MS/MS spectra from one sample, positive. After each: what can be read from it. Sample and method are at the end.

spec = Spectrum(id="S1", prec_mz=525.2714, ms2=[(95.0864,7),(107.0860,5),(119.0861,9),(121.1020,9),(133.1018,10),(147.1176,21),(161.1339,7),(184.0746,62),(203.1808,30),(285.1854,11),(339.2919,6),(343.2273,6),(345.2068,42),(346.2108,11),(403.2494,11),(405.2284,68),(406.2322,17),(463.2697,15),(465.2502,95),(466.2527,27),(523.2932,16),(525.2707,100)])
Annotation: Mass differences fit C2H4O2 to 465.2502, C6H12O6 to 345.2068. Low-mass fragments fit 121.1020 C9H13+, 95.0864 C7H11+. Candidate ion formulas, none certain: C27H41O10+ (96% of fragment height). It comes off at 425 s.

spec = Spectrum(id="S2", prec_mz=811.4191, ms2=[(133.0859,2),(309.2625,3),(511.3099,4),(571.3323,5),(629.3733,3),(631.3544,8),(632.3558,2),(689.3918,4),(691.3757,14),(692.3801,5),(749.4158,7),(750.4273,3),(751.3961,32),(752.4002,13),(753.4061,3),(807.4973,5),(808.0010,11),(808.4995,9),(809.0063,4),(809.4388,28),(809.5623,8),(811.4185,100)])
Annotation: Mass differences fit C2H4O2 to 751.3961, C6H12O6 to 631.3544. It comes off at 471 s.

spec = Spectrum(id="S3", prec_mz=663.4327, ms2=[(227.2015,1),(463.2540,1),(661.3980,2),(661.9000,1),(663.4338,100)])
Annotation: Ion formula C32H64NaO12+; adduct and structure open. Another ion of the same compound would help confirm this. It comes off at 449 s.

spec = Spectrum(id="S4", prec_mz=265.2543, ms2=[(67.0549,24,"C5H7+"),(69.0705,27,"C5H9+"),(79.0546,32,"C6H7+"),(81.0704,63,"C6H9+"),(83.0863,34,"C6H11+"),(91.0551,24,"C7H7+"),(93.0701,73,"C7H9+"),(95.0862,100,"C7H11+"),(97.0648,24,"C6H9O+"),(97.1021,45,"C7H13+"),(107.0867,73,"C8H11+"),(109.1014,68,"C8H13+"),(111.0813,16,"C7H11O+"),(111.1182,14,"C8H15+"),(121.1012,68,"C9H13+"),(123.1170,20,"C9H15+"),(135.1175,68,"C10H15+"),(149.1328,57,"C11H17+"),(163.1485,29,"C12H19+"),(177.1648,16,"C13H21+ (loss of C5H12O)"),(247.2447,30,"C18H31+ (loss of H2O)"),(265.2547,24,"C18H33O+ (precursor)")])
Annotation: Ion formula C18H33O+; adduct and structure open. Class: Fatty Acyls. A better scan would help confirm this. Confidence 0.96. It comes off at 464 s.

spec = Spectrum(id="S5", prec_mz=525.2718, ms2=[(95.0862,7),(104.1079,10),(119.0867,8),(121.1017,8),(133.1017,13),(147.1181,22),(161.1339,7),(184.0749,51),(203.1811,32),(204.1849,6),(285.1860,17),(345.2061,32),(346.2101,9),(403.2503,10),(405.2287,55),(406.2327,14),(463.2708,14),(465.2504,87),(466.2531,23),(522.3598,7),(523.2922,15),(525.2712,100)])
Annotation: Mass differences fit C2H4O2 to 465.2504, C6H12O6 to 345.2061. Low-mass fragments fit 104.1079 C5H14NO+, 95.0862 C7H11+. It comes off at 429 s.

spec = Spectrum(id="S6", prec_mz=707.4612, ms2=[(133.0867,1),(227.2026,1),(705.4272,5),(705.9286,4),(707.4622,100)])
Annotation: Ion formula probably C35H68N2O10P+. Another ion of the same compound would help confirm this. It comes off at 448 s.

spec = Spectrum(id="S7", prec_mz=619.4060, ms2=[(227.2016,1,"C14H27O2+"),(419.2276,1,"C18H36NaO9+"),(617.3711,1),(617.8725,1),(619.4071,100,"C30H60NaO11+ (precursor)")])
Annotation: Likely formula C30H60O11 ([M+Na]+, ion C30H60NaO11+). Confidence 0.85. It comes off at 450 s.
Structure candidates for C30H60O11 [M+Na]+, most likely first: 0.47 CCCCCCCCCCCC(=O)OCCOCCOCCOCCOCCOCCOCCOCCOCCO; 0.53 something else

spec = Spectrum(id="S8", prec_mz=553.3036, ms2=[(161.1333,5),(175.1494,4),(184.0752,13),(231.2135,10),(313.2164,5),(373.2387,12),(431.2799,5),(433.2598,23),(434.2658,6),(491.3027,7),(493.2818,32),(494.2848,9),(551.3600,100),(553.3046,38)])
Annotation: Mass differences fit C2H4O2 to 493.2818, C6H12O6 to 373.2387. It comes off at 468 s.

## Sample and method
Species: Homo sapiens
MS platform: maXis
Preparation in this study: C18 reversed-phase UPLC coupled to Bruker Daltonics maXis Impact QTOF mass spectrometer.
Study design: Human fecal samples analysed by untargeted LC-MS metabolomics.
Material: feces
Method: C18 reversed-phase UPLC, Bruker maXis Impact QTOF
Dataset: ONR - Human- QTOF
Keywords: human, fecal
